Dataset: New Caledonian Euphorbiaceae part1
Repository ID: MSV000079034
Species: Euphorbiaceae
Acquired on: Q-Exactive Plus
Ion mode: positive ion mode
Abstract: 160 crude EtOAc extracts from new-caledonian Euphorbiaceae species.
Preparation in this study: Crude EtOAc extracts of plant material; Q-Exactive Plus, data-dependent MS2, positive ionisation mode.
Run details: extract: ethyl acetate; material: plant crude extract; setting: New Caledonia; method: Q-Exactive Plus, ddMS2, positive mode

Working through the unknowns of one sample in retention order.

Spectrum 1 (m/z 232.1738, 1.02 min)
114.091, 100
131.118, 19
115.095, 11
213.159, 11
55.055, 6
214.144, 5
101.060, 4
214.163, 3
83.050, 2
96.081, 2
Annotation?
Ion formula C11H23N2O3+; adduct and structure open. The selected precursor is its M+1 isotope peak.

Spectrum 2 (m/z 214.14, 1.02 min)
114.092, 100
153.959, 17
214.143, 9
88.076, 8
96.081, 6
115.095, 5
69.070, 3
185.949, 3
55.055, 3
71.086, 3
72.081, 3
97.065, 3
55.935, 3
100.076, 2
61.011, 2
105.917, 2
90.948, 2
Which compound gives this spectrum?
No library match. Formula: undetermined. Small ions: 88.076 C4H10NO+.

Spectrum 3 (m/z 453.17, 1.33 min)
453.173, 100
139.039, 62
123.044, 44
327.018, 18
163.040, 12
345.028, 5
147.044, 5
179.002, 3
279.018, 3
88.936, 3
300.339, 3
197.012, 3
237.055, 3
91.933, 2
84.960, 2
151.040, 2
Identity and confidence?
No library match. Formula: undetermined. Small ions: 139.039 C7H7O3+, 123.044 C7H7O2+.

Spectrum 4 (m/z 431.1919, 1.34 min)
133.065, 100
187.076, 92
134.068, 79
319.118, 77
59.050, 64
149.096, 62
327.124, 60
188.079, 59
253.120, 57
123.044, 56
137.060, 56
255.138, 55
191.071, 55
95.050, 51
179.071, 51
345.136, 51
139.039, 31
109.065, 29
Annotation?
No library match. Formula: undetermined. Small ions: 149.096 C10H13O+, 139.039 C7H7O3+, 123.044 C7H7O2+, 109.065 C7H9O+, 95.050 C6H7O+, 59.050 C3H7O+.

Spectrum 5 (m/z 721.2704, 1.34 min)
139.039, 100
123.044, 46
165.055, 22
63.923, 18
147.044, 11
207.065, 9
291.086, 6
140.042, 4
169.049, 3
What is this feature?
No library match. Formula: undetermined. Small ions: 139.039 C7H7O3+, 123.044 C7H7O2+.

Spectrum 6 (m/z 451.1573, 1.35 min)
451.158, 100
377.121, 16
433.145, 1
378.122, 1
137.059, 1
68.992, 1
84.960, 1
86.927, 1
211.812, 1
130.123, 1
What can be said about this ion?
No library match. Formula: undetermined.

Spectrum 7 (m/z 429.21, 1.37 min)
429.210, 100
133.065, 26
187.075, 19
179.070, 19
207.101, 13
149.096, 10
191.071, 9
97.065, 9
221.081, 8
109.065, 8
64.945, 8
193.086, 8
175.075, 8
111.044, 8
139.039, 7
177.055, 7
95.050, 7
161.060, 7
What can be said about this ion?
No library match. Formula: undetermined. Small ions: 149.096 C10H13O+, 139.039 C7H7O3+, 111.044 C6H7O2+, 109.065 C7H9O+, 97.065 C6H9O+, 95.050 C6H7O+.

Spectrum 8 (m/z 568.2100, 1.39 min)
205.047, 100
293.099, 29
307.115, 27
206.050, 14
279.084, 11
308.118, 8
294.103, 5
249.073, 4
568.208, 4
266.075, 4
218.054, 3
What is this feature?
C25H36NaO13+; most likely C25H36O13 as [M+Na]+. No structure assigned. The selected precursor is its M+1 isotope peak.

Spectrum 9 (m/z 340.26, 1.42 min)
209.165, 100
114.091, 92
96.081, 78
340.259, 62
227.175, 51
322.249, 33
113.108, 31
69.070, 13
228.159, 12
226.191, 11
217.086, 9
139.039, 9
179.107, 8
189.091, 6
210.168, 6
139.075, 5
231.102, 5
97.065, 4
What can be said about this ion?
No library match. Formula: undetermined. Small ions: 139.039 C7H7O3+, 114.091 C6H12NO+, 113.108 C6H13N2+, 96.081 C6H10N+, 69.070 C5H9+.

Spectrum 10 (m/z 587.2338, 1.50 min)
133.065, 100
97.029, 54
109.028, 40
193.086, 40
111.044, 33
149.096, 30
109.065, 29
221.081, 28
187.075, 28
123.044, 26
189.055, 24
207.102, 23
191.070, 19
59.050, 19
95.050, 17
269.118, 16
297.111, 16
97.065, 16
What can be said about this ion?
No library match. Formula: undetermined. Small ions: 149.096 C10H13O+, 123.044 C7H7O2+, 111.044 C6H7O2+, 109.065 C7H9O+, 109.028 C6H5O2+, 97.065 C6H9O+, 97.029 C5H5O2+, 95.050 C6H7O+, 59.050 C3H7O+.

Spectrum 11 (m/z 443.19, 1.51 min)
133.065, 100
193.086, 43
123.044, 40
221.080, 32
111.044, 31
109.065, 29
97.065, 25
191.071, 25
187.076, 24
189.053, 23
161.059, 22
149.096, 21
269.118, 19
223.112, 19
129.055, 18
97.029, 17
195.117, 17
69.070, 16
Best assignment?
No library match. Formula: undetermined. Small ions: 149.096 C10H13O+, 129.055 C6H9O3+, 123.044 C7H7O2+, 111.044 C6H7O2+, 109.065 C7H9O+, 97.065 C6H9O+, 97.029 C5H5O2+, 69.070 C5H9+.

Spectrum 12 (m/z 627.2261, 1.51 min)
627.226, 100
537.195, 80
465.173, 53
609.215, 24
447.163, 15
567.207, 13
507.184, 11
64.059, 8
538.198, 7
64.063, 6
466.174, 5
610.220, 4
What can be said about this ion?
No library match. Formula: undetermined.

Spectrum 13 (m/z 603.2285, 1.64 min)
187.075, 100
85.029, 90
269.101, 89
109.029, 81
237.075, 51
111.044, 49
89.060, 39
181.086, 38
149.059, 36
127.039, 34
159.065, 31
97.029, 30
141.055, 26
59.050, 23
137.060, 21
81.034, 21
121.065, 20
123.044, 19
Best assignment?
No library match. Formula: undetermined. Small ions: 141.055 C7H9O3+, 127.039 C6H7O3+, 123.044 C7H7O2+, 121.065 C8H9O+, 111.044 C6H7O2+, 109.029 C6H5O2+, 97.029 C5H5O2+, 89.060 C4H9O2+, 85.029 C4H5O2+, 81.034 C5H5O+, 59.050 C3H7O+.

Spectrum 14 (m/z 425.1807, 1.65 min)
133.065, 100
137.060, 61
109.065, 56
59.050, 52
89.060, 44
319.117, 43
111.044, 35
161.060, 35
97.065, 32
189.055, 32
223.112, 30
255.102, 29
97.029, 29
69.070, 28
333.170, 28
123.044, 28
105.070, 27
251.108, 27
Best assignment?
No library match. Formula: undetermined. Small ions: 123.044 C7H7O2+, 111.044 C6H7O2+, 109.065 C7H9O+, 105.070 C8H9+, 97.065 C6H9O+, 97.029 C5H5O2+, 89.060 C4H9O2+, 69.070 C5H9+, 59.050 C3H7O+.

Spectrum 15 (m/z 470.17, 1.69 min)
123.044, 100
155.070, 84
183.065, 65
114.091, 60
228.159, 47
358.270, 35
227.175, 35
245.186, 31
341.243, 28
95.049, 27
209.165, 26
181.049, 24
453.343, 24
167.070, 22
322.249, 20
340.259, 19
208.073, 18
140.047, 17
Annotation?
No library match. Formula: undetermined. Small ions: 123.044 C7H7O2+, 114.091 C6H12NO+, 95.049 C6H7O+.

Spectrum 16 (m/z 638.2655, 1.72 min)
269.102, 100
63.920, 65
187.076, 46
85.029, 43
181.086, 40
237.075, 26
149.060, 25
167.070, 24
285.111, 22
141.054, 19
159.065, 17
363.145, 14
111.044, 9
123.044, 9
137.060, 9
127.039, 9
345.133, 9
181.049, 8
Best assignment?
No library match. Formula: undetermined. Small ions: 127.039 C6H7O3+, 123.044 C7H7O2+, 111.044 C6H7O2+, 85.029 C4H5O2+.

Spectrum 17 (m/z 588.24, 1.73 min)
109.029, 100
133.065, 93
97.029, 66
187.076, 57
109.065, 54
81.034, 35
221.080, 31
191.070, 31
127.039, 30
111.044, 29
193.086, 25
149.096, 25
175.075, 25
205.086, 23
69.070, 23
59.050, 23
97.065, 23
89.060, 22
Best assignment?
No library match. Formula: undetermined. Small ions: 127.039 C6H7O3+, 111.044 C6H7O2+, 109.065 C7H9O+, 109.029 C6H5O2+, 97.065 C6H9O+, 97.029 C5H5O2+, 89.060 C4H9O2+, 81.034 C5H5O+, 69.070 C5H9+, 59.050 C3H7O+.

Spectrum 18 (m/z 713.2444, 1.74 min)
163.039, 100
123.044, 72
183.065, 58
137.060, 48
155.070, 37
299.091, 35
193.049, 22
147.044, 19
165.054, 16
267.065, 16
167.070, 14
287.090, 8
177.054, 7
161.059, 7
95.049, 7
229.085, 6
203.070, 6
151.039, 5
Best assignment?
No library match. Formula: undetermined. Small ions: 123.044 C7H7O2+, 95.049 C6H7O+.

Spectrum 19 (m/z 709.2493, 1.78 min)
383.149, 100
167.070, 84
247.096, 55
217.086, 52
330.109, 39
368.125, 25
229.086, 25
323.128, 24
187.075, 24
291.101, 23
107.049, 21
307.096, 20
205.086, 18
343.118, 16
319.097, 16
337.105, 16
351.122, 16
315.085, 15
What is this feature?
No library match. Formula: undetermined. Small ions: 107.049 C7H7O+.

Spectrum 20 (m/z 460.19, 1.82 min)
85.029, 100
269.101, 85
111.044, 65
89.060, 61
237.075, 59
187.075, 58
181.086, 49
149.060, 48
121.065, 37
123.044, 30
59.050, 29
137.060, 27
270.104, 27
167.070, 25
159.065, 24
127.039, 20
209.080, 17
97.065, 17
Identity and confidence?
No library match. Formula: undetermined. Small ions: 127.039 C6H7O3+, 123.044 C7H7O2+, 121.065 C8H9O+, 111.044 C6H7O2+, 97.065 C6H9O+, 89.060 C4H9O2+, 85.029 C4H5O2+, 59.050 C3H7O+.

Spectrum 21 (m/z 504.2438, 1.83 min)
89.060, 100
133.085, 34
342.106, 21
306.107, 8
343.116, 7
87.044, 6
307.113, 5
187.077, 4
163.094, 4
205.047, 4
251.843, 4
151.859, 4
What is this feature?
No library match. Formula: undetermined. Small ions: 89.060 C4H9O2+, 87.044 C4H7O2+.

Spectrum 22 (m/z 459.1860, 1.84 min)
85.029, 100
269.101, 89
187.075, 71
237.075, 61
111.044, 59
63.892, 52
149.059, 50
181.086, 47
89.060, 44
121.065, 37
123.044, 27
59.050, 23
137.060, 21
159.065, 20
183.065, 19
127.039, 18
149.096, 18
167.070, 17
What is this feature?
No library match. Formula: undetermined. Small ions: 149.096 C10H13O+, 127.039 C6H7O3+, 123.044 C7H7O2+, 121.065 C8H9O+, 111.044 C6H7O2+, 89.060 C4H9O2+, 85.029 C4H5O2+, 59.050 C3H7O+.

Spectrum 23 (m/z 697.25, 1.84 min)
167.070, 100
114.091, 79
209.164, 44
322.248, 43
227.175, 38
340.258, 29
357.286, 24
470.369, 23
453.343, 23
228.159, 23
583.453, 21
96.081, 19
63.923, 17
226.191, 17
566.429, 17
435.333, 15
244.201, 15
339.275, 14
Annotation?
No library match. Formula: undetermined. Small ions: 114.091 C6H12NO+, 96.081 C6H10N+.

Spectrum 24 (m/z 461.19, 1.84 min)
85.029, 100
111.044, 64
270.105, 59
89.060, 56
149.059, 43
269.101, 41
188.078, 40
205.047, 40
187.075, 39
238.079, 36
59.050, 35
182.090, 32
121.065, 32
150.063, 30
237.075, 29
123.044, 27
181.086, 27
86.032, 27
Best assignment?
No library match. Formula: undetermined. Small ions: 123.044 C7H7O2+, 121.065 C8H9O+, 111.044 C6H7O2+, 89.060 C4H9O2+, 85.029 C4H5O2+, 59.050 C3H7O+.

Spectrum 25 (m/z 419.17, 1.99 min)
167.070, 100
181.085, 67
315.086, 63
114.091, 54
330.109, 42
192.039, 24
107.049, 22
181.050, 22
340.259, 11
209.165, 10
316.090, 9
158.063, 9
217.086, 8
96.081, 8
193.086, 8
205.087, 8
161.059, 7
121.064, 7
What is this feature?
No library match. Formula: undetermined. Small ions: 114.091 C6H12NO+, 107.049 C7H7O+, 96.081 C6H10N+.
